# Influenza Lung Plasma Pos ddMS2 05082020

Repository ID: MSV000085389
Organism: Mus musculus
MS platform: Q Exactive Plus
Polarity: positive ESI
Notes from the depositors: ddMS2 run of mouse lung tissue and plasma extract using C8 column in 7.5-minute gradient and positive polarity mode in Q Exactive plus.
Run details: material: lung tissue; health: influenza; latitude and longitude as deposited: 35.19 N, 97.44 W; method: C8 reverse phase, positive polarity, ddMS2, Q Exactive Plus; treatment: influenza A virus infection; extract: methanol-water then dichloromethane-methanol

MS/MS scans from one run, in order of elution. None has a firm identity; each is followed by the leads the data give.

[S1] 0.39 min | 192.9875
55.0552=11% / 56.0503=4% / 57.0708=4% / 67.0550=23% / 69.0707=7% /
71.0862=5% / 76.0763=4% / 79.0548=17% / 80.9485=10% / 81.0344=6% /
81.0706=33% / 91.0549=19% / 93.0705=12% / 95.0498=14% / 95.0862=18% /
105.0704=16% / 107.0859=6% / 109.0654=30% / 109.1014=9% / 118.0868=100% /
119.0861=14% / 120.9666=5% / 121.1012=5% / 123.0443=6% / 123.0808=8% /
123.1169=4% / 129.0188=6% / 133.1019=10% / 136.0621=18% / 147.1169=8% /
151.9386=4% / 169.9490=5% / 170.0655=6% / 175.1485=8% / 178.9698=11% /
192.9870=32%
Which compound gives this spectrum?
Not annotated.

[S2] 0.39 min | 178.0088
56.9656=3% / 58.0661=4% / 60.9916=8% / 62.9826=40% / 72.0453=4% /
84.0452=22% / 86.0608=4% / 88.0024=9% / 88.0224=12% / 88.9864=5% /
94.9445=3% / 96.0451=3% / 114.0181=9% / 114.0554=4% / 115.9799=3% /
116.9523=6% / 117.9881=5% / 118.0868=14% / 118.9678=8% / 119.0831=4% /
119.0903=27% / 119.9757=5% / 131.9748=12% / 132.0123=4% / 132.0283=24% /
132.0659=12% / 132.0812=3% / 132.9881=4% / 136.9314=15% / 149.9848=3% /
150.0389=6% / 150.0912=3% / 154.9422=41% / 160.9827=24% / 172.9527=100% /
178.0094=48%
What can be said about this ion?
Likely inorganic or metal-containing ion. A better scan would help confirm this. Confidence 0.78.

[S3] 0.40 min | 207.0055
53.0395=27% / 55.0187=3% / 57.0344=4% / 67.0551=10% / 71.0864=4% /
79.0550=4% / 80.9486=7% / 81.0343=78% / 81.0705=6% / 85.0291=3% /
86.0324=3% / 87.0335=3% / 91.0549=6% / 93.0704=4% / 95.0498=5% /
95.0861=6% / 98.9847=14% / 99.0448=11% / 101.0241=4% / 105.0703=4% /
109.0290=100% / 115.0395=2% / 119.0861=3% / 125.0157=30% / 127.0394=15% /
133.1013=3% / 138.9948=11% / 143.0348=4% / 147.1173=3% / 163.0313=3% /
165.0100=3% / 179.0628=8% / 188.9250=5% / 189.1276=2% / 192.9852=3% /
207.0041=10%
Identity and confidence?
Ion formula probably C6H8O6P+. Another ion of the same compound would help confirm this. Confidence 0.67.
Fragment ions: 53.0395 = C4H5+ | 67.0551 = C5H7+ | 81.0343 = C5H5O+ | 95.0498 = C6H7O+ | 98.9847 = H4O4P+ | 99.0448 = C5H7O2+ | 101.0241 = C4H5O3+ | 109.0290 = C6H5O2+ (loss of H3PO4) | 127.0394 = C6H7O3+ (loss of HPO3) | 207.0041 = C6H8O6P+ (precursor)

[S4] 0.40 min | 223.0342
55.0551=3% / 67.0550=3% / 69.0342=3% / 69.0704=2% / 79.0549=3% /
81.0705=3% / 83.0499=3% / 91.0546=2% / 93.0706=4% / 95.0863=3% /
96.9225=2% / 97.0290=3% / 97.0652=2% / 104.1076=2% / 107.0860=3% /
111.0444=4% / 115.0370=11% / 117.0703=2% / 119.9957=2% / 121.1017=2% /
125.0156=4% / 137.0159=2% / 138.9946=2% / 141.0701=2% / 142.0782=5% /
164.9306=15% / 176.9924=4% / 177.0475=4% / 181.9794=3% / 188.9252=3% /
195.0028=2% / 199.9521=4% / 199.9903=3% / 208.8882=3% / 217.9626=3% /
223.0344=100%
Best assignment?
Ion formula probably C5H13NaO6P+. The call may need more than this one scan.

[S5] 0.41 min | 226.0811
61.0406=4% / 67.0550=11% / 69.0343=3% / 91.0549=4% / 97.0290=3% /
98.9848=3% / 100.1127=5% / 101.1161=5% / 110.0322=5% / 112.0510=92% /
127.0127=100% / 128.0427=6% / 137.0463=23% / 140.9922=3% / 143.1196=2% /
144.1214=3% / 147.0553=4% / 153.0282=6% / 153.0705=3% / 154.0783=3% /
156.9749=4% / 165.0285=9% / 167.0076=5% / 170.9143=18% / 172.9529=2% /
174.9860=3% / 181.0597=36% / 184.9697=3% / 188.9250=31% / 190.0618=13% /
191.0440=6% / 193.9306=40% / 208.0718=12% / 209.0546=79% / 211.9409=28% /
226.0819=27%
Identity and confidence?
Ion formula probably C9H12N3O4+. The call may need more than this one scan.

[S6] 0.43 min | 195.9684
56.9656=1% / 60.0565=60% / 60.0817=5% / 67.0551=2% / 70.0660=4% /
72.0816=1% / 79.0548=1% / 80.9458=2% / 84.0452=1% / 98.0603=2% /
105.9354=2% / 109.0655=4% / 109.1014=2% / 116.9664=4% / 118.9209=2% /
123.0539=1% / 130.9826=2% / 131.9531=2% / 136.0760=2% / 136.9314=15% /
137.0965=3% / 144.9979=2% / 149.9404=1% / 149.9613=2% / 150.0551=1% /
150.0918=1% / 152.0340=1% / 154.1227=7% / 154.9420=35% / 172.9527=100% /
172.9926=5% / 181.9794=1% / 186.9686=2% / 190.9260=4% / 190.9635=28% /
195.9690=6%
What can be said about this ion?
Likely inorganic or metal-containing ion. Confidence 0.80.

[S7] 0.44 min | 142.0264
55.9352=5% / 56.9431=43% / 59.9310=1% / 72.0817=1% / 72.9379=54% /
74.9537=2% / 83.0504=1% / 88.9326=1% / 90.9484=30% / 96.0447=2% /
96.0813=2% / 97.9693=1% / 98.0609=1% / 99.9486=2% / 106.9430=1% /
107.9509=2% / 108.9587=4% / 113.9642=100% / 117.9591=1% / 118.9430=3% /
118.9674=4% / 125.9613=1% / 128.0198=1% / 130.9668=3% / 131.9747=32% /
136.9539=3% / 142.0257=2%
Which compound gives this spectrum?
Likely inorganic or metal-containing ion. Confidence 0.80.

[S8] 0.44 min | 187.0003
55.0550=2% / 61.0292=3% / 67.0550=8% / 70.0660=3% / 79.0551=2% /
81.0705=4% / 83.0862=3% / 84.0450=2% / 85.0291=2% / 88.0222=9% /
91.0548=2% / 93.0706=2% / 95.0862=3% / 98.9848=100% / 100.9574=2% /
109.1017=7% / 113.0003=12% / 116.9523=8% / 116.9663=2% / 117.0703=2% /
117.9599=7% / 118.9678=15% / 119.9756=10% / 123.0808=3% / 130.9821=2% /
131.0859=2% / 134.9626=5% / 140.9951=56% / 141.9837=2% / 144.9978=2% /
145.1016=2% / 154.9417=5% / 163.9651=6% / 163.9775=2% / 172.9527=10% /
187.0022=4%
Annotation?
Tentatively 3-phosphoglyceric acid, O=C(O)C(O)COP(=O)(O)O (C3H7O7P, [M+H]+). Confidence 0.57.
Candidates for C3H7O7P [M+H]+, with the chance of each: 0.57 3-phosphoglyceric acid, O=C(O)C(O)COP(=O)(O)O | 0.15 2-phosphoglyceric acid, O=C(O)C(CO)OP(=O)(O)O | 0.28 none of these
Fragment ions: 98.9848 = H4O4P+ (loss of C3H4O3) | 113.0003 = CH6O4P+ (loss of C2H2O3) | 140.9951 = C2H6O5P+ (loss of CH2O2) | 187.0022 = C3H8O7P+ (precursor)

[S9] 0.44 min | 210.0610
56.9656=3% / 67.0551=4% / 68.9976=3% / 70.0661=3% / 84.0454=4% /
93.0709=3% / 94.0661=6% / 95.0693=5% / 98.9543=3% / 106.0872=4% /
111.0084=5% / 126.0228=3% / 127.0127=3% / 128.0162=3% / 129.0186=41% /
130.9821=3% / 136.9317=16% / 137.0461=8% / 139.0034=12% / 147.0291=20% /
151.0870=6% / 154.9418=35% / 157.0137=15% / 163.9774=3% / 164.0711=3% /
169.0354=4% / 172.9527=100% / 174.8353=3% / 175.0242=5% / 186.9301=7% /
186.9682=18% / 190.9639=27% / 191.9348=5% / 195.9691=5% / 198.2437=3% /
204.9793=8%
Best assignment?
The ion is C6H12NO7+. A better scan would help confirm this. Much of the strong signal is not assigned to this ion.

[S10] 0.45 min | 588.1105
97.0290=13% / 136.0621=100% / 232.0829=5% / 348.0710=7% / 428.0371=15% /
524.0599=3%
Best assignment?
Likely CCOC1OC(COP(=O)(O)OP(=O)(O)OCC2OC(n3cnc4c(N)ncnc43)C(O)C2O)C(O)C1O or a close isomer (C17H27N5O14P2, [M+H]+). Likely class: Purine nucleotides. Confidence 0.70.
Candidates for C17H27N5O14P2 [M+H]+, with the chance of each: 0.70 CCOC1OC(COP(=O)(O)OP(=O)(O)OCC2OC(n3cnc4c(N)ncnc43)C(O)C2O)C(O)C1O | 0.30 none of these
Fragment ions: 97.0290 = C5H5O2+ | 232.0829 = C9H14NO6+

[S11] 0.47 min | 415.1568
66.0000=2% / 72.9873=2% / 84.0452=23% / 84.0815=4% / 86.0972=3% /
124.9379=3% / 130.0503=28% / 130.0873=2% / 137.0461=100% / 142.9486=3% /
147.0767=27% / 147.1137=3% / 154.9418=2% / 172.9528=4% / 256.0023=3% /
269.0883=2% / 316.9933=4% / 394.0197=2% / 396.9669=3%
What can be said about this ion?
Fragments with one fitting formula: 147.0767 C5H11N2O3+, 130.0503 C5H8NO3+, 84.0452 C4H6NO+. Often a marker: 84.0452 (glutamate or glutamine fragment); isomers are possible. Tentative formulas, best first: C15H23N6O8+ (68% of fragment height).

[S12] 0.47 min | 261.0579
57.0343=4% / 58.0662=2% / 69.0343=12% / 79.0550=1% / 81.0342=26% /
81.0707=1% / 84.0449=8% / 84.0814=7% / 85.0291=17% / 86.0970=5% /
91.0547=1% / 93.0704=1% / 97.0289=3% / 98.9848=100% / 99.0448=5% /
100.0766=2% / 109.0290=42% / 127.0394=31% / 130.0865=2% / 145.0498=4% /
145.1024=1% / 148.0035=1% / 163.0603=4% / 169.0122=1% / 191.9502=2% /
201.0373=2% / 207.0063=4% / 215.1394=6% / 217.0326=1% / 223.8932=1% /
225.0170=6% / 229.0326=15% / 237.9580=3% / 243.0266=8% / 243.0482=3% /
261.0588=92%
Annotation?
Ion C8H14NaO8+, likely [M+Na]+ of C8H14O8; structure open. A better scan would help confirm this. Confidence 0.80.
Candidates for C8H14O8 [M+Na]+, with the chance of each: 0.17 mucic acid dimethyl ester, COC(=O)C(O)C(O)C(O)C(O)C(=O)OC | 0.83 none of these
Fragment ions: 69.0343 = C4H5O+ | 81.0342 = C5H5O+ | 85.0291 = C4H5O2+ | 99.0448 = C5H7O2+ | 109.0290 = C6H5O2+ | 127.0394 = C6H7O3+ | 145.0498 = C6H9O4+ | 229.0326 = C7H10NaO7+ (loss of CH4O) | 261.0588 = C8H14NaO8+ (precursor)

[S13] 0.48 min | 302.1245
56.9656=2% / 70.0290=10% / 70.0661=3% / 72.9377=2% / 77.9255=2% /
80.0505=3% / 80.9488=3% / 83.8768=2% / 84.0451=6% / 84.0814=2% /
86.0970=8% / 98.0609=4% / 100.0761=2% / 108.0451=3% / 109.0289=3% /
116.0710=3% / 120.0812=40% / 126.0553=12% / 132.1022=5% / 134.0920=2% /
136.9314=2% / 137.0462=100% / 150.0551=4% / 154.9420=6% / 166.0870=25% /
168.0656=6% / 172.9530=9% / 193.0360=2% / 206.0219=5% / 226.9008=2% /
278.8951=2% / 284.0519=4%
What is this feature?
Fragments with one fitting formula: 120.0812 C8H10N+, 86.0970 C5H12N+, 84.0451 C4H6NO+, 70.0290 C3H4NO+. Often a marker: 120.0812 (phenylalanine immonium); isomers are possible. Tentative formulas, best first: C14H24NO2S2+ (77% of fragment height).

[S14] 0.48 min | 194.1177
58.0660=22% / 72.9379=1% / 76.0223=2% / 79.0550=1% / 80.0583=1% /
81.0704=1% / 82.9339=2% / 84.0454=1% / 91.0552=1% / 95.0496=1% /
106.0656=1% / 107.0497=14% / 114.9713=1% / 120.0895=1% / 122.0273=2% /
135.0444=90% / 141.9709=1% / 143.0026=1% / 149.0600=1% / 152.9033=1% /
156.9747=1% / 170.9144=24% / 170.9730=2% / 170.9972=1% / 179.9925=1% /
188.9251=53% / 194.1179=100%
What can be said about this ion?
Tentatively (4-carboxyphenyl)methyl-trimethylazanium, C[N+](C)(C)Cc1ccc(C(=O)O)cc1 or a related isomer (C11H16NO2, [M]+). Likely class: Benzene and substituted derivatives. Confidence 0.51.
Candidates for C11H16NO2 [M]+, with the chance of each: 0.46 (4-carboxyphenyl)methyl-trimethylazanium, C[N+](C)(C)Cc1ccc(C(=O)O)cc1 | 0.03 (3-carboxyphenyl)methyl-trimethylazanium, C[N+](C)(C)Cc1cccc(C(=O)O)c1 | 0.51 none of these
Fragment ions: 58.0660 = C3H8N+ | 107.0497 = C7H7O+ (loss of C4H9NO) | 135.0444 = C8H7O2+ (loss of C3H9N) | 194.1179 = C11H16NO2+ (precursor)

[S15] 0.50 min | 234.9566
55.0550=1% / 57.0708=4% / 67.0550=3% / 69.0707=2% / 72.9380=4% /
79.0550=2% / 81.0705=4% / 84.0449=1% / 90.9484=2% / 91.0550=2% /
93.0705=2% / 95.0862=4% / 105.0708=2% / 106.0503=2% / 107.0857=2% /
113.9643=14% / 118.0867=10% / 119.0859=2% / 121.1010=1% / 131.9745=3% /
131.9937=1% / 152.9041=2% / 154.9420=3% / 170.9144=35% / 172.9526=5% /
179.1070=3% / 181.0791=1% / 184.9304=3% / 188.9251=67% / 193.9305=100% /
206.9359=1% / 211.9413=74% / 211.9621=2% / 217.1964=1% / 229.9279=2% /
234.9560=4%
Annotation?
Likely inorganic or metal-containing ion. Confidence 0.80.

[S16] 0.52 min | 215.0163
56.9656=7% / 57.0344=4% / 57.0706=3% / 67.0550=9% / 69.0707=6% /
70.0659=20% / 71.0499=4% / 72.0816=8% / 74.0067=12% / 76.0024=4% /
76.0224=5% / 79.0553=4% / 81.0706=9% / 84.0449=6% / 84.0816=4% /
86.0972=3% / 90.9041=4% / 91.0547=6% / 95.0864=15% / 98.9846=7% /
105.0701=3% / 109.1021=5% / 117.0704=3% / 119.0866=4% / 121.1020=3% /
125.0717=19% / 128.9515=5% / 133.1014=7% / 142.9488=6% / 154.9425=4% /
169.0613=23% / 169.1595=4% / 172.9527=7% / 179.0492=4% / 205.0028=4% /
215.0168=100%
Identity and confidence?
Fragments with one fitting formula: 57.0344 C3H5O+.
